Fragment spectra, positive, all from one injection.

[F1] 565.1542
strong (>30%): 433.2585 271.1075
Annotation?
Ion formula probably C26H29O14+. A better scan would help confirm this. Much of the strong signal is not assigned to this ion. It comes off at 2716 s. Energy setting: 35.

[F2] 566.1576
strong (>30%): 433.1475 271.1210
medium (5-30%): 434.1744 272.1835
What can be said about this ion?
Ion formula probably C26H29O14+. The selected precursor is its M+1 isotope peak. It comes off at 2716 s. Energy setting: 35.

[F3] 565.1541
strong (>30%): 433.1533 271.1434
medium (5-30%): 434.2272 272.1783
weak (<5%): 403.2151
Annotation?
Ion formula probably C26H29O14+. A better scan would help confirm this. Much of the strong signal is not assigned to this ion. It comes off at 2718 s. Energy setting: 35.

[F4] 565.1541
strong (>30%): 433.1218 271.1321 [C17H19O3+]
What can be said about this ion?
Ion formula probably C26H29O14+. A better scan would help confirm this. It comes off at 2721 s. Energy setting: 35.

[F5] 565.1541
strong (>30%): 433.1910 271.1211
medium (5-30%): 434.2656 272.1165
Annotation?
Ion formula probably C26H29O14+. A better scan would help confirm this. Much of the strong signal is not assigned to this ion. It comes off at 2722 s. Energy setting: 35.

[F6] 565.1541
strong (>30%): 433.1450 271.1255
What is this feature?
Ion formula probably C26H29O14+. A better scan would help confirm this. Much of the strong signal is not assigned to this ion. It comes off at 2723 s. Energy setting: 35.

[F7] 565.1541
strong (>30%): 433.1154 271.1029 [C9H19O9+]
Best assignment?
Ion formula probably C26H29O14+. A better scan would help confirm this. It comes off at 2725 s. Energy setting: 35.
Possible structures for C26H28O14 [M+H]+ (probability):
Apiin, O=c1cc(-c2ccc(O)cc2)oc2cc(OC3OC(CO)C(O)C(O)C3OC3OCC(O)(CO)C3O)cc(O)c12 (0.21)
something else (0.79)

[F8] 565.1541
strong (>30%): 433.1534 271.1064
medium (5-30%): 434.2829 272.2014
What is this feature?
The ion is C26H29O14+. A better scan would help confirm this. Much of the strong signal is not assigned to this ion. It comes off at 2725 s. Energy setting: 35.

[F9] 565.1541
strong (>30%): 433.1421 271.0966 [C16H15O4+]
Identity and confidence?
Ion formula probably C26H29O14+. A better scan would help confirm this. It comes off at 2727 s. Energy setting: 35.

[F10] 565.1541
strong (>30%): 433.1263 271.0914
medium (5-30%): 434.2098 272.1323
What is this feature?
The ion is C26H29O14+. A better scan would help confirm this. Much of the strong signal is not assigned to this ion. It comes off at 2727 s. Energy setting: 35.

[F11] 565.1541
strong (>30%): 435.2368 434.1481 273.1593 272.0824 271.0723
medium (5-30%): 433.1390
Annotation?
Ion formula probably C26H29O14+. A better scan would help confirm this. Much of the strong signal is not assigned to this ion. It comes off at 2728 s. Energy setting: 35.

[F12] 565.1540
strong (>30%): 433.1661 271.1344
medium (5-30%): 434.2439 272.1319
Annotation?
The ion is C26H29O14+. A better scan would help confirm this. It comes off at 2729 s. Energy setting: 35.

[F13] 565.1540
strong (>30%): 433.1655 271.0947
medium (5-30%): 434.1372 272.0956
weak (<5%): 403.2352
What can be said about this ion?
The ion is C26H29O14+. A better scan would help confirm this. It comes off at 2731 s. Energy setting: 35.

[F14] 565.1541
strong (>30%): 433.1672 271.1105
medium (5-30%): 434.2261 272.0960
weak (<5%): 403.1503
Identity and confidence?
The ion is C26H29O14+. A better scan would help confirm this. It comes off at 2733 s. Energy setting: 35.

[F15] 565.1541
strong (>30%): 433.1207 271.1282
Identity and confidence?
Ion formula probably C26H29O14+. A better scan would help confirm this. Much of the strong signal is not assigned to this ion. It comes off at 2734 s. Energy setting: 35.

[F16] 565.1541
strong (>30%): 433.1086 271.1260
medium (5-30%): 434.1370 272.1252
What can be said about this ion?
Ion formula probably C26H29O14+. A better scan would help confirm this. Much of the strong signal is not assigned to this ion. It comes off at 2734 s. Energy setting: 35.

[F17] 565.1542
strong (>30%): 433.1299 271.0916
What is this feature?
The ion is C26H29O14+. A better scan would help confirm this. Much of the strong signal is not assigned to this ion. It comes off at 2736 s. Energy setting: 35.

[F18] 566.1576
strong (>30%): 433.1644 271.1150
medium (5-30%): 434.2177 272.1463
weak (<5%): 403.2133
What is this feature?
Ion formula probably C26H29O14+. The selected precursor is its M+1 isotope peak. It comes off at 2736 s. Energy setting: 35.

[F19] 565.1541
strong (>30%): 433.1398 271.1183 [C13H19O6+]
medium (5-30%): 434.1136 272.1056 [C16H16O4+•]
weak (<5%): 403.1565
Identity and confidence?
The ion is C26H29O14+. A better scan would help confirm this. It comes off at 2738 s. Energy setting: 35.
Possible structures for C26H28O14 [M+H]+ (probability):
Apiin, O=c1cc(-c2ccc(O)cc2)oc2cc(OC3OC(CO)C(O)C(O)C3OC3OCC(O)(CO)C3O)cc(O)c12 (0.21)
something else (0.79)

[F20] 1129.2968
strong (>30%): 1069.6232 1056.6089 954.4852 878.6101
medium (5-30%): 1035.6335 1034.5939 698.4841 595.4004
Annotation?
Ion formula probably C52H57O28+. This ion alone may not settle the call. Much of the strong signal is not assigned to this ion. It comes off at 2739 s. Energy setting: 35.

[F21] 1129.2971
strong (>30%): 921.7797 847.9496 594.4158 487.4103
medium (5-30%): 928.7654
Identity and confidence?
Ion formula probably C52H57O28+. This ion alone may not settle the call. Much of the strong signal is not assigned to this ion. It comes off at 2740 s. Energy setting: 35.

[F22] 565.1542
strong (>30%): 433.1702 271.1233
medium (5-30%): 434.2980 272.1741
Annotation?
The ion is C26H29O14+. A better scan would help confirm this. Much of the strong signal is not assigned to this ion. It comes off at 2740 s. Energy setting: 35.

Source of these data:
Listed for the study as a whole: Petroselinum crispum, blank sample
Mass spectrometer: LTQ-FT (Thermo Fisher Scientific)
This injection: treatment: cultivation shelf grown, 15N labeled; cultivar: Paramount; organism: Petroselinum crispum; tissue: root
Title: LC-MS analysis of parsley
Accession: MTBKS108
